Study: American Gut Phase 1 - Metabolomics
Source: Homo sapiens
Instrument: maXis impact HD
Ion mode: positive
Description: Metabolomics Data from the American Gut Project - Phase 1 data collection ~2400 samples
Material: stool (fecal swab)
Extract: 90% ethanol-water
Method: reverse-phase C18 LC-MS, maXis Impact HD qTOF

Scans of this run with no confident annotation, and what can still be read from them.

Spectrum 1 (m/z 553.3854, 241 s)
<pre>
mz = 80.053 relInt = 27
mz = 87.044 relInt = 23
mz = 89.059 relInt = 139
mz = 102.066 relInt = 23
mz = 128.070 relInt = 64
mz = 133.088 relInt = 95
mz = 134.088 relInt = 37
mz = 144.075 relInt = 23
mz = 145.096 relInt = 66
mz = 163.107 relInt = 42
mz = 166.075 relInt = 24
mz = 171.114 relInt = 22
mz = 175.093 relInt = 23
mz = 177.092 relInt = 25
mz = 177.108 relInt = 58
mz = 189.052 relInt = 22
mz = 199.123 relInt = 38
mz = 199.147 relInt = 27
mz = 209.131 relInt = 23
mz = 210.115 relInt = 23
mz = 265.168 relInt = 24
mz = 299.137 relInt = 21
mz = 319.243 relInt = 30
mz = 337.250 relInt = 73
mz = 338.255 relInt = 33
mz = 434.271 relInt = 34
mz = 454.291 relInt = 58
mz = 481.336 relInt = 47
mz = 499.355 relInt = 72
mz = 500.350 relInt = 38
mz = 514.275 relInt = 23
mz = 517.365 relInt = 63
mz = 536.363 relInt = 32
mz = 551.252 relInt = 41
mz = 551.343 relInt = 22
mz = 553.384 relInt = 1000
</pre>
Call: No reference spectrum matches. No formula scored well. Mass differences fit 2 H2O to 517.365. Fragments with one fitting formula: 163.107 C6H15N2O3+, 145.096 C6H13N2O2+, 128.070 C6H10NO2+, 89.059 C4H9O2+, 87.044 C4H7O2+. Often a marker: 89.059 (polyethylene glycol unit); isomers are possible.

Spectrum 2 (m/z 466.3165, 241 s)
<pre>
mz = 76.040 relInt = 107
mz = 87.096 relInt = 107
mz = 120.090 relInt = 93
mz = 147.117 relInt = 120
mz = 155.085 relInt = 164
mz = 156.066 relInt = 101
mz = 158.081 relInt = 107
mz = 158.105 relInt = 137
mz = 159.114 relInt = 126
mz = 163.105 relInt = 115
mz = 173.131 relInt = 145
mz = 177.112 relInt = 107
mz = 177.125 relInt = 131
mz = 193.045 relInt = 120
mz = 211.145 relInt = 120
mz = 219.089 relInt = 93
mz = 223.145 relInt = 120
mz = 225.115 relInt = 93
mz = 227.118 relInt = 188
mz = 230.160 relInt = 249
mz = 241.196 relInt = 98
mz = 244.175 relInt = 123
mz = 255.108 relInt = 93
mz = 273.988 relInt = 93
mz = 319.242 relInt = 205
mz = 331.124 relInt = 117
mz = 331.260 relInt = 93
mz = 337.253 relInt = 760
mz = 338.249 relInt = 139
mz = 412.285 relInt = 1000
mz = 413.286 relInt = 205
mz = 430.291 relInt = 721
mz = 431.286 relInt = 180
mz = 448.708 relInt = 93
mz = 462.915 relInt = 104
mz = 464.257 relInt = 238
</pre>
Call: Ion formula C26H44NO6+; adduct and structure open.

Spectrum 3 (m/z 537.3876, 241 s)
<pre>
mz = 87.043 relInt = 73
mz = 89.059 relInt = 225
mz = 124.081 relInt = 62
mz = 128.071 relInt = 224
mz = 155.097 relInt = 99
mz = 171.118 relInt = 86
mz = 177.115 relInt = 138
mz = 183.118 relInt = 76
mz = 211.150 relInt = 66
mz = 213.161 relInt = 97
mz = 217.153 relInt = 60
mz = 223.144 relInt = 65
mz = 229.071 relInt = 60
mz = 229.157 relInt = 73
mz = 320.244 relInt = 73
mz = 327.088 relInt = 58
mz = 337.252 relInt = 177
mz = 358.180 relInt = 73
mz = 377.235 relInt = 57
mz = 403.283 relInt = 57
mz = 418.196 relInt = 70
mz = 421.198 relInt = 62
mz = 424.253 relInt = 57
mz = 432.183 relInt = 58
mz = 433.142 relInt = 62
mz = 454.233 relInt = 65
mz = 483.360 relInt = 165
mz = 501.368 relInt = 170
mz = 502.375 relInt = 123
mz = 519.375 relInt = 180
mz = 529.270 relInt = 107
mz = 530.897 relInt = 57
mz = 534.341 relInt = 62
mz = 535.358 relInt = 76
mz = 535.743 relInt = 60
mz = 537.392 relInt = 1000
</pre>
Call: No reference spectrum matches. No formula scored well. Mass differences fit H2O to 519.375. Fragments with one fitting formula: 128.071 C6H10NO2+, 89.059 C4H9O2+. Often a marker: 89.059 (polyethylene glycol unit); isomers are possible.

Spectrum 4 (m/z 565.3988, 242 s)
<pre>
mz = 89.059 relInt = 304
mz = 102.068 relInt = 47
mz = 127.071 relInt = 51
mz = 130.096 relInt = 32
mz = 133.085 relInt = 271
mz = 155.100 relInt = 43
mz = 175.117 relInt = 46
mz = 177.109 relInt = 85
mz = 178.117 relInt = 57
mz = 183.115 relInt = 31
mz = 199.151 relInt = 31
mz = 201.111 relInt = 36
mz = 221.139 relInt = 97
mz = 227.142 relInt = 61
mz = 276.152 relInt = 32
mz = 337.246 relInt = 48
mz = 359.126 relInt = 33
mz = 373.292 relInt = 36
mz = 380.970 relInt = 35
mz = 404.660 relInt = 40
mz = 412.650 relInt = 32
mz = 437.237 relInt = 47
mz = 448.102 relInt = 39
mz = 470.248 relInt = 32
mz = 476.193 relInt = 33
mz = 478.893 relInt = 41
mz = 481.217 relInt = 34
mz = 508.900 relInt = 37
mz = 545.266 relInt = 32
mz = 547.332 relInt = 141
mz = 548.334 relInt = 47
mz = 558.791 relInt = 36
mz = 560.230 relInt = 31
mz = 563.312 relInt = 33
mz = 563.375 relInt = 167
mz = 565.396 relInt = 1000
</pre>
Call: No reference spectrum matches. No formula scored well. Fragments with one fitting formula: 89.059 C4H9O2+. Often a marker: 89.059 (polyethylene glycol unit); isomers are possible.

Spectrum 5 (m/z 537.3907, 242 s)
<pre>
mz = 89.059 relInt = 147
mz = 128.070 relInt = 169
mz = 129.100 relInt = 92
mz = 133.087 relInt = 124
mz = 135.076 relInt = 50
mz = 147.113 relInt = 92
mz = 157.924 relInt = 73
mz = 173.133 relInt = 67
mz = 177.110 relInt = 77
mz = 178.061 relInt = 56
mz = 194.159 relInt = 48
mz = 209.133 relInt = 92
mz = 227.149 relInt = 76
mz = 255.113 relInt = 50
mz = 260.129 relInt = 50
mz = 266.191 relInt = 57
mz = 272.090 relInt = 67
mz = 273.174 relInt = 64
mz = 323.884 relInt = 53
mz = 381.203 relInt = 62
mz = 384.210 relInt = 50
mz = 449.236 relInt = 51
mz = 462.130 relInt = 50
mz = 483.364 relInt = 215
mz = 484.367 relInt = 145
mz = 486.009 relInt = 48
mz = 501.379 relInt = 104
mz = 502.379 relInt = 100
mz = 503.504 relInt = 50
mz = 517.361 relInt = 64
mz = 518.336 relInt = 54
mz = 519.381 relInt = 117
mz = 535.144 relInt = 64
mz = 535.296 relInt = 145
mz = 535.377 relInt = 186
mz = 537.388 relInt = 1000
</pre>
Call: Ion formula C30H53N2O6+; adduct and structure open. A better scan would help confirm this.

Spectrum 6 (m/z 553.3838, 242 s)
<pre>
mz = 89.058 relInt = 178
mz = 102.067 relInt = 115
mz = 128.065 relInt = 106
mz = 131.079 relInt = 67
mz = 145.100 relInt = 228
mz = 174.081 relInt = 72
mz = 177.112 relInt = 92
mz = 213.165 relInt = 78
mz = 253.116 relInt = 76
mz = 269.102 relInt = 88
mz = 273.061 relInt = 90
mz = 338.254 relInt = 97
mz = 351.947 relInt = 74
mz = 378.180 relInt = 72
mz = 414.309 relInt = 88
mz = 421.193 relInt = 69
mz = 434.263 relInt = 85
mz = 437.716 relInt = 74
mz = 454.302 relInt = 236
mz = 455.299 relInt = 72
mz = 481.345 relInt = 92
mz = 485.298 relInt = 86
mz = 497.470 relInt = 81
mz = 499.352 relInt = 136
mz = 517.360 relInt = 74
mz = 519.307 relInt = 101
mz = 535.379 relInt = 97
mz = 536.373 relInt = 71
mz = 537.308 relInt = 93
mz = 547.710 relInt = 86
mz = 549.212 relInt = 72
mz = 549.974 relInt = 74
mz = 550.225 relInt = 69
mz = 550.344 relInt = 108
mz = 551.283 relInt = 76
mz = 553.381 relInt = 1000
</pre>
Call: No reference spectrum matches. No formula scored well. Mass differences fit 2 H2O to 517.360, 3 H2O to 499.352. Fragments with one fitting formula: 145.100 C11H13+.

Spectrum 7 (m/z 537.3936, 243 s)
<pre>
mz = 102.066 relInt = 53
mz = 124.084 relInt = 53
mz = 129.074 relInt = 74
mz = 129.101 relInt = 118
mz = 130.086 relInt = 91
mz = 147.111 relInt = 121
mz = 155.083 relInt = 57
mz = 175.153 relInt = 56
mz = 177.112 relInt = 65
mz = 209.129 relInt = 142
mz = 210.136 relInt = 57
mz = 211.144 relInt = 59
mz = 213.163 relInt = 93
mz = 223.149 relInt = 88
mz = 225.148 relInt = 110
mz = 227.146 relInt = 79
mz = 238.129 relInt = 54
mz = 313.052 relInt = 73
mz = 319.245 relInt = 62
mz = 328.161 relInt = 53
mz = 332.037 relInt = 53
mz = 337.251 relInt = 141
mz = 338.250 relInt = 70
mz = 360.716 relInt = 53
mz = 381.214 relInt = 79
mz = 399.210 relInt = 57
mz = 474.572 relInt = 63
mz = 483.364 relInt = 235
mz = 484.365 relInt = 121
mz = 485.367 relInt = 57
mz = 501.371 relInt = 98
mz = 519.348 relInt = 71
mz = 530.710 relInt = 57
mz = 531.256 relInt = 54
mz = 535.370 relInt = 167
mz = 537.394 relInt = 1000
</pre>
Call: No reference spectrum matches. No formula scored well. Mass differences fit 2 H2O to 501.371. Fragments with one fitting formula: 130.086 C6H12NO2+.

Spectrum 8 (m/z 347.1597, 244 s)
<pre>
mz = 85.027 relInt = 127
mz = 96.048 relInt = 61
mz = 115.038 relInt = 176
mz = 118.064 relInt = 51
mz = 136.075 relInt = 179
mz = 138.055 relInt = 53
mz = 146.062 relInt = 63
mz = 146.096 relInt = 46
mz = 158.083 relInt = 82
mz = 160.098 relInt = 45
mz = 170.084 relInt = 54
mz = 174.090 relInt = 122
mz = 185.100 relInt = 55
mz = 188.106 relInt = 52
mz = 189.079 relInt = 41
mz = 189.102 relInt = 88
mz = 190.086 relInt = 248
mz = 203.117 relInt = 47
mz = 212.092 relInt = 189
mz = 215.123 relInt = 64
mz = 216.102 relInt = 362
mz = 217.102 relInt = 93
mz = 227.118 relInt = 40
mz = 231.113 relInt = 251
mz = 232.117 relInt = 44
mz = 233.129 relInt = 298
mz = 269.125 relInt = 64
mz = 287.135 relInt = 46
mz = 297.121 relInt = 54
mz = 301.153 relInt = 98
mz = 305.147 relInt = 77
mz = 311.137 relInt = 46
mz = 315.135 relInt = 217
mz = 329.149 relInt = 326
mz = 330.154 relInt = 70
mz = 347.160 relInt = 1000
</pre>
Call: Ion C18H23N2O5+, likely [M+H]+ of C18H22N2O5; structure open.
Peak formulas, by exact mass: 115.038 C5H7O3+; 118.064 C8H8N+; 136.075 C8H10NO+; 138.055 C7H8NO2+; 146.096 C10H12N+; 158.083 C10H10N2+•; 160.098 C10H12N2+•; 170.084 C11H10N2+•; 174.090 C11H12NO+; 188.106 C12H14NO+; 189.102 C11H13N2O+; 190.086 C11H12NO2+; 203.117 C12H15N2O+; 212.092 C10H14NO4+; 227.118 C14H15N2O+; 231.113 C13H15N2O2+; 269.125 C13H19NO5+•; 297.121 C17H17N2O3+ loss of CH6O2; 301.153 C17H21N2O3+ loss of CH2O2; 305.147 C16H21N2O4+ loss of C2H2O; 311.137 C18H19N2O3+ loss of 2 H2O; 329.149 C18H21N2O4+ loss of H2O; 347.160 C18H23N2O5+ (precursor)

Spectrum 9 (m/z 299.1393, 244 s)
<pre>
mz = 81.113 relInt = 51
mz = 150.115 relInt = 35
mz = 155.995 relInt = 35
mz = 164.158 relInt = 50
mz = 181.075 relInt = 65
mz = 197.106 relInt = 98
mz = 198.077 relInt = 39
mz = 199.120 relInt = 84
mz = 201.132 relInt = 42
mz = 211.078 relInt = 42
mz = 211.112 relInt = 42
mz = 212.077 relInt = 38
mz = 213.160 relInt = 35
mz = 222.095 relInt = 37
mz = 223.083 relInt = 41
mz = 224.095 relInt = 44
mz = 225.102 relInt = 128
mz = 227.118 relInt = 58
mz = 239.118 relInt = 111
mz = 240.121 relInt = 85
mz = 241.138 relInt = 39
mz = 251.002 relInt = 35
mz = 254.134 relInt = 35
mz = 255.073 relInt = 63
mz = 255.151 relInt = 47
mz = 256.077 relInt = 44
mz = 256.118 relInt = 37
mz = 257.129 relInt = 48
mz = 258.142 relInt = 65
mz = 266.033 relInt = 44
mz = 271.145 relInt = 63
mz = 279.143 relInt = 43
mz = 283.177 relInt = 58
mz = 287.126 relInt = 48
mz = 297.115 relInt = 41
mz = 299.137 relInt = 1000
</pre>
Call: Tentative composition C17H19N2O3+.

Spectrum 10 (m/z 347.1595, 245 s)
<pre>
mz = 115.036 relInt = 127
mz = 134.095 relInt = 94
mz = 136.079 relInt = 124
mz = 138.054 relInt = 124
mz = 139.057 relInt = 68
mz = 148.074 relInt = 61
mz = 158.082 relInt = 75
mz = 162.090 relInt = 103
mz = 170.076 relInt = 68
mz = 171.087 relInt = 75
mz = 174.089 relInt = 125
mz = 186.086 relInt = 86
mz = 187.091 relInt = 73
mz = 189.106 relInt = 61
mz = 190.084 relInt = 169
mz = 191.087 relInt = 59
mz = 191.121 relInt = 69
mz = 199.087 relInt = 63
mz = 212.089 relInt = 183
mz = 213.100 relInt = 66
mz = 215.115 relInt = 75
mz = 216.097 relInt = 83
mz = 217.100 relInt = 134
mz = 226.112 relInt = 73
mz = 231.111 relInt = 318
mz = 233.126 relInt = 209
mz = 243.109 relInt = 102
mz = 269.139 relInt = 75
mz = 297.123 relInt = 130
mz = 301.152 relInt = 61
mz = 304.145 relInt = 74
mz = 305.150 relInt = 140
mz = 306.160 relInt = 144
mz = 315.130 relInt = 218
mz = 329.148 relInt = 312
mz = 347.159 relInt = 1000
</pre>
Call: Tentative composition C18H23N2O5+.
Peak formulas, by exact mass: 134.095 C9H12N+; 138.054 C7H8NO2+; 148.074 C9H10NO+; 158.082 C10H10N2+•; 162.090 C10H12NO+; 190.084 C11H12NO2+; 213.100 C13H13N2O+; 217.100 C17H13+; 231.111 C13H15N2O2+; 233.126 C13H17N2O2+; 243.109 C11H17NO5+•; 269.139 C17H19NO2+•; 297.123 C17H17N2O3+ loss of CH6O2; 301.152 C17H21N2O3+ loss of CH2O2; 305.150 C16H21N2O4+ loss of C2H2O; 329.148 C18H21N2O4+ loss of H2O; 347.159 C18H23N2O5+ (precursor)

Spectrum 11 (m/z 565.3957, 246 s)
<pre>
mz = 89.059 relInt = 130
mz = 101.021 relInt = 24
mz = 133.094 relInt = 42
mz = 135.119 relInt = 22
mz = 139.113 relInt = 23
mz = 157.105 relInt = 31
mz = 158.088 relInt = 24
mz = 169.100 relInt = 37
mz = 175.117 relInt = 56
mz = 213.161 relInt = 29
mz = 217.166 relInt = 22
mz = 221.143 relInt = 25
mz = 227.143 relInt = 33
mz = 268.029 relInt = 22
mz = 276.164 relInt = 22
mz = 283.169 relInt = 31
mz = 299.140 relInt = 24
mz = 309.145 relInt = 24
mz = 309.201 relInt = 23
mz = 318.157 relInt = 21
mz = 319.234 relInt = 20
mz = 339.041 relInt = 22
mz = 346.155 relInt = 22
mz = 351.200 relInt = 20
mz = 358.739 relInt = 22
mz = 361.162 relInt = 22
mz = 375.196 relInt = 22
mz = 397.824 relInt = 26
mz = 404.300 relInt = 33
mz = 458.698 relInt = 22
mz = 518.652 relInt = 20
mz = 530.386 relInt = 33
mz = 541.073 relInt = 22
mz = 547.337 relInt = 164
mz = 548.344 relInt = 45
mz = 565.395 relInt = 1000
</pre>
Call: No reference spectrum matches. No formula scored well. Fragments with one fitting formula: 169.100 C13H13+, 89.059 C4H9O2+. Often a marker: 89.059 (polyethylene glycol unit); isomers are possible.

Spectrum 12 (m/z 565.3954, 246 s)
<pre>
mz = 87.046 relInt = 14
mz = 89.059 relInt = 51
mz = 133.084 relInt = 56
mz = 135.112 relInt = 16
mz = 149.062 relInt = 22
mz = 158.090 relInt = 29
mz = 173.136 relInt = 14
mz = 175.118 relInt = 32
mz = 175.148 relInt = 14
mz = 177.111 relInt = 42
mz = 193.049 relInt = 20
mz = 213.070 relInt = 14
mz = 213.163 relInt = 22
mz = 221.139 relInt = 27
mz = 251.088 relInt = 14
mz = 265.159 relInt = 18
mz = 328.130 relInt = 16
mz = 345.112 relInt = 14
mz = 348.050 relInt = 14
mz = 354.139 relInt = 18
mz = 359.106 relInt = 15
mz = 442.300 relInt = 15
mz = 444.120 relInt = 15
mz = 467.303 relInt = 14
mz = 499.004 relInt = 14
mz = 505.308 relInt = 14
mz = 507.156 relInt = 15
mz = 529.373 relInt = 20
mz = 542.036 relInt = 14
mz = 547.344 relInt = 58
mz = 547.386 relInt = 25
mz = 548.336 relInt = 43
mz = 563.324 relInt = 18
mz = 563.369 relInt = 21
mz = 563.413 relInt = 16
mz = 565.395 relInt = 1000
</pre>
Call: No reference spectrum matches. No formula scored well. Mass differences fit 2 H2O to 529.373. Fragments with one fitting formula: 135.112 C5H15N2O2+, 89.059 C4H9O2+. Often a marker: 89.059 (polyethylene glycol unit); isomers are possible.

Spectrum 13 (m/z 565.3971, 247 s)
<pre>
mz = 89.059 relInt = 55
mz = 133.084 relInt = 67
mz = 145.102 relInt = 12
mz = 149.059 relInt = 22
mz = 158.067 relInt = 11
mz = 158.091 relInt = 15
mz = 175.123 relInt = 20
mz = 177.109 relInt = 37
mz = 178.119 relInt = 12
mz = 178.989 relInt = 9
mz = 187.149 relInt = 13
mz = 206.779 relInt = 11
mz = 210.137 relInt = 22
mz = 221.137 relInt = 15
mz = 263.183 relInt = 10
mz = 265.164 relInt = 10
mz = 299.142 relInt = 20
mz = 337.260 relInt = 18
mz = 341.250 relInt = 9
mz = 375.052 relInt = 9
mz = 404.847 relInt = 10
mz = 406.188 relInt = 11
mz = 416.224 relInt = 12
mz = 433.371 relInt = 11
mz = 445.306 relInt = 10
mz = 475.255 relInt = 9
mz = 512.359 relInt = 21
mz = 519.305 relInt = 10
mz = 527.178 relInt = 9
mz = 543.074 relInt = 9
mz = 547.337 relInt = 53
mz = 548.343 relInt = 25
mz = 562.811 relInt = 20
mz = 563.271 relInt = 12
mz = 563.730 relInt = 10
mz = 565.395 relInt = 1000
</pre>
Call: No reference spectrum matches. No formula scored well. Fragments with one fitting formula: 158.091 C6H12N3O2+, 89.059 C4H9O2+. Often a marker: 89.059 (polyethylene glycol unit); isomers are possible.

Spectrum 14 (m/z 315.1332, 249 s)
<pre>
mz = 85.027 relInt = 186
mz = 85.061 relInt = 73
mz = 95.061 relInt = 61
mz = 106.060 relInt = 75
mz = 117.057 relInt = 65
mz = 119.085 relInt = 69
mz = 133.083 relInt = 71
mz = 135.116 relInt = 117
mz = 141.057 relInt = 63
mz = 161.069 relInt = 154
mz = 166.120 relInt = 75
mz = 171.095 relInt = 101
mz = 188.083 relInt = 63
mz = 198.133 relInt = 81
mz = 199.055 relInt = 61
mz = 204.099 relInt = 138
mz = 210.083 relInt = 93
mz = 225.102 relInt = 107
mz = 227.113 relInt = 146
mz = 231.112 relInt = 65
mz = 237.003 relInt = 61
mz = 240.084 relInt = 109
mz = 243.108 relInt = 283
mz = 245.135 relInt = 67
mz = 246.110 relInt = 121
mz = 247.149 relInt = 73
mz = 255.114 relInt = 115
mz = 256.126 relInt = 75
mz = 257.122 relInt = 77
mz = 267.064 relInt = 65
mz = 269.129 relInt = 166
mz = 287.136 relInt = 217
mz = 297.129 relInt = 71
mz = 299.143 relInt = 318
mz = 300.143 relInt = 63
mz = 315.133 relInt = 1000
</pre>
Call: Ion C17H19N2O4+, likely [M+H]+ of C17H18N2O4; structure open.

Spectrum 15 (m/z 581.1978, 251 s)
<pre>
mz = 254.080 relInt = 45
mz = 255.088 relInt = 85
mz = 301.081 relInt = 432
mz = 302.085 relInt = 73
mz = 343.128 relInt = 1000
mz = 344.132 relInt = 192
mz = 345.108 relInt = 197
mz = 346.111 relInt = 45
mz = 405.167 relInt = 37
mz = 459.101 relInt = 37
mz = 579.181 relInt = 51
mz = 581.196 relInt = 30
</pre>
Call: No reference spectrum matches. Candidate ion formulas, none certain: C26H33N2O13+ 0.20.

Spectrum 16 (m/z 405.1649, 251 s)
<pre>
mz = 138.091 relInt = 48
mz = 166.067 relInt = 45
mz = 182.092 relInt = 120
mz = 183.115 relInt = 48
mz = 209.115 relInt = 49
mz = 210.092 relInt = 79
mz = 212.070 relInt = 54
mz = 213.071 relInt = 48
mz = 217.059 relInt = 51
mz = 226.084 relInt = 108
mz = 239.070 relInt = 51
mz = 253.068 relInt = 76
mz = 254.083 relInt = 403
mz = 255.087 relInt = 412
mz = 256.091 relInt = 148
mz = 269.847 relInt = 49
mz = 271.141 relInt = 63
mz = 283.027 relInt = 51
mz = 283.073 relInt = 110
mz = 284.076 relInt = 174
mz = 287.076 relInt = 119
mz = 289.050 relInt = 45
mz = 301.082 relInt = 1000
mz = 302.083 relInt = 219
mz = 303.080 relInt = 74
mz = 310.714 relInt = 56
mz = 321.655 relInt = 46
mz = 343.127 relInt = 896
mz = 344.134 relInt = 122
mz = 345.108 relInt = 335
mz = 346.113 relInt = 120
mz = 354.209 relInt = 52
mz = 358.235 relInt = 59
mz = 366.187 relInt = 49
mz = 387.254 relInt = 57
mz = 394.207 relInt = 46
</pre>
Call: Ion C20H25N2O7+, likely [M+H]+ of C20H24N2O7; structure open.
Chance of each structure for C20H24N2O7 [M+H]+: CC1=C(C(=O)OCCO)C(c2cccc([N+](=O)[O-])c2)C(C(=O)OC(C)C)=C(C)N1 (18%); CCCOC(=O)C1=C(C)NC(C)=C(C(=O)OCCO)C1c1cccc([N+](=O)[O-])c1 (in silico) (3%); none of these (79%)
Peak formulas, by exact mass: 138.091 C8H12NO+; 182.092 C10H14O3+•; 183.115 C14H15+; 212.070 C13H10NO2+; 213.071 C5H13N2O7+; 217.059 C11H9N2O3+; 226.084 C14H12NO2+; 239.070 C15H11O3+; 253.068 C12H13O6+; 254.083 C18H10N2+•; 255.087 C15H13NO3+•; 271.141 C16H19N2O2+; 284.076 C12H14NO7+; 301.082 C15H13N2O5+; 343.127 C18H19N2O5+ loss of C2H6O2; 344.134 C18H20N2O5+•; 345.108 C17H17N2O6+ loss of C3H8O
